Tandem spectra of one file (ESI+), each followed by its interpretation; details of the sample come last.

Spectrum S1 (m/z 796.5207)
122.098 8
123.043 14
125.097 25 C8H13O+
137.058 12
143.070 11 C7H11O3+
167.108 27 C10H15O2+
181.087 11 C10H13O3+
181.124 78 C11H17O2+
182.126 8
185.117 39 C10H17O3+
197.080 16
199.133 100 C11H19O3+
200.137 21
209.079 19
235.133 9 C14H19O3+
277.142 7
295.153 13
309.166 8
323.150 8 C17H23O6+
329.155 8 C23H21O2+
365.235 9 C21H33O5+
381.186 9 C27H25O2+
383.207 8 C20H31O7+
383.244 31 C21H35O6+
397.260 10 C22H37O6+
403.197 8 C19H31O9+
407.240 16
796.520 40 precursor
Interpretation: [M+NH4]+ of C43H70O12; best candidate, uncertain: Trinactin, CCC1CC2CCC(O2)C(C)C(=O)OC(CC)CC2CCC(O2)C(C)C(=O)OC(CC)CC2CCC(O2)C(C)C(=O)OC(C)CC2CCC(O2)C(C)C(=O)O1. tR 6.9 min.
Possible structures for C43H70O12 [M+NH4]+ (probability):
Trinactin, CCC1CC2CCC(O2)C(C)C(=O)OC(CC)CC2CCC(O2)C(C)C(=O)OC(CC)CC2CCC(O2)C(C)C(=O)OC(C)CC2CCC(O2)C(C)C(=O)O1: 0.55
CCC1CC2CCC(O2)C(C)C(=O)OC(C)CC2CCC(O2)C(C)C(=O)OC(C(C)C)CC2CCC(O2)C(C)C(=O)OC(C)CC2CCC(O2)C(C)C(=O)O1: 0.35
not listed: 0.10

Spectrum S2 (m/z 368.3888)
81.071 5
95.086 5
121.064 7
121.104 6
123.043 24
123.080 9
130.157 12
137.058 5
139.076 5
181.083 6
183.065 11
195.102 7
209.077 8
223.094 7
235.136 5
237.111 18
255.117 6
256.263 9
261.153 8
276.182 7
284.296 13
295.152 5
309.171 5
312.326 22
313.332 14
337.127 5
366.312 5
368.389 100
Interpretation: Ion formula probably C24H50NO+. This scan alone may not settle the call. tR 7.6 min.

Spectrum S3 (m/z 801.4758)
123.041 1 C5H8NaO2+
125.096 2 C8H13O+
167.108 1 C10H15O2+
181.085 1 C8H14NaO3+
181.123 5 C11H17O2+
182.127 2
185.118 2 C10H17O3+
186.120 1
195.100 1 C9H16NaO3+
197.078 1 C8H14NaO4+
199.133 7 C11H19O3+
200.136 2
209.081 1 C11H13O4+
221.114 1
223.095 1 C10H16NaO4+
237.111 1 C11H18NaO4+
253.106 1 C11H18NaO5+
255.119 1 C20H15+
377.321 1 C28H41+
383.243 2
385.180 1
405.231 1
419.238 1 C31H31O+
525.420 5
526.423 1
603.350 1
798.524 1
801.475 100 precursor
Interpretation: C43H70NaO12+; most likely C43H70O12 as [M+Na]+. No structure assigned. tR 6.9 min.
Possible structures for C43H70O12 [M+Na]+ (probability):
Trinactin, CCC1CC2CCC(O2)C(C)C(=O)OC(CC)CC2CCC(O2)C(C)C(=O)OC(CC)CC2CCC(O2)C(C)C(=O)OC(C)CC2CCC(O2)C(C)C(=O)O1: 0.30
CCC1CC2CCC(O2)C(C)C(=O)OC(C)CC2CCC(O2)C(C)C(=O)OC(C(C)C)CC2CCC(O2)C(C)C(=O)OC(C)CC2CCC(O2)C(C)C(=O)O1: 0.27
not listed: 0.43

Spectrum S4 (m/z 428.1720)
121.105 5
123.041 20
137.057 10
139.074 8
144.081 7 C10H10N+
171.092 100 C11H11N2+
172.096 12
179.067 5
179.106 6
181.085 13 C8H11N3O2+•
183.064 8
193.079 5
195.099 12
197.078 7
199.087 94 C12H11N2O+
200.089 14
209.078 9
221.117 7
223.094 9
230.094 20 C12H12N3O2+
231.097 6
237.112 14 C11H15N3O3+•
255.118 7 C20H15+
267.121 5
277.139 5
295.153 8
426.317 9
428.171 5 precursor
Interpretation: C24H22N5O3+; most likely C24H21N5O3 as [M+H]+. No structure assigned. Likely class: Diazanaphthalenes. tR 7.6 min.

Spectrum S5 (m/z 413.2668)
107.084 4
109.064 4 C7H9O+
111.080 5 C7H11O+
113.058 6 C4H10NaO2+
119.085 4
121.102 6 C9H13+
123.042 12 C5H8NaO2+
123.082 10
139.076 6 C8H11O2+
149.094 4 C8H14NaO+
171.006 10
173.099 4
175.111 7 C12H15O+
177.091 4 C11H13O2+
179.069 5 C8H12NaO3+
189.016 27 C8H6NaO4+
190.019 5
207.099 4 C10H16NaO3+
209.077 15
221.116 4 C11H18NaO3+
223.093 11
251.093 4
255.120 7
301.142 71 C16H22NaO4+
302.145 9
325.160 4
411.348 19
413.267 100 precursor
Interpretation: [M+Na]+ of C24H38O4; a weak lead is Diisooctyl phthalate, CC(C)CCCCCOC(=O)c1ccccc1C(=O)OCCCCCC(C)C or something close to it. Likely class: Benzene and substituted derivatives. tR 6.8 min.
Possible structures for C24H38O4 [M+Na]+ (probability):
Dioctyl Phthalate, CCCCCCCCOC(=O)c1ccccc1C(=O)OCCCCCCCC: 0.30
Diisooctyl phthalate, CC(C)CCCCCOC(=O)c1ccccc1C(=O)OCCCCCC(C)C: 0.26
CCCCCCC(C)OC(=O)c1ccccc1C(=O)OC(C)CCCCCC: 0.05
not listed: 0.39

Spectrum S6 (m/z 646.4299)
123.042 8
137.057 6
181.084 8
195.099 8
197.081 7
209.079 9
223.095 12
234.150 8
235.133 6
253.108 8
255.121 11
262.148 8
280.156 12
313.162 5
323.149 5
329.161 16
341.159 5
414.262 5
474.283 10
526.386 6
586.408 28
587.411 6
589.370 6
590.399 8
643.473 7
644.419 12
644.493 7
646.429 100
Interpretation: Neutral losses: C2H4O2 to 586.408. Candidate ion formulas, none certain: C35H61NNaO8+ 0.11. tR 6.7 min.

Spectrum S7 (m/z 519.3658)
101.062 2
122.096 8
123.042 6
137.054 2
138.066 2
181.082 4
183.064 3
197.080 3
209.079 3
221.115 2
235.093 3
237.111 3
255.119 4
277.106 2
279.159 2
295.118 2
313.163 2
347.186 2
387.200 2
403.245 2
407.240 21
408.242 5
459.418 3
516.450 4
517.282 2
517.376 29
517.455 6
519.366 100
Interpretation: Small ions: 138.066 C6H8N3O+. tR 7.2 min.

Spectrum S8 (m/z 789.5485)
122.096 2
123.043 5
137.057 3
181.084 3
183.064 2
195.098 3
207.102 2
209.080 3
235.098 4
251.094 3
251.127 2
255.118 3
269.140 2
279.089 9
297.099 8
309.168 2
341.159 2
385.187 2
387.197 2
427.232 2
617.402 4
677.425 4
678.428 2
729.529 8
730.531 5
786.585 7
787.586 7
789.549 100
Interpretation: Neutral losses: C2H4O2 to 729.529. Small ions: 122.096 C8H12N+. tR 8.2 min.

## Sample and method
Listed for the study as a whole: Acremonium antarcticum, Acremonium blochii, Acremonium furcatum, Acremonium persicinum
MS platform: impact HD
Preparation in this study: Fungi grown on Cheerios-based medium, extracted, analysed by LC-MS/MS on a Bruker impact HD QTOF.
Sample metadata: method: LC-MS/MS, Bruker impact HD; medium: Cheerios-based medium
Data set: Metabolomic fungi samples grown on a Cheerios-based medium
Tags: Metabolomic, fungi, Microbes, Cheerios
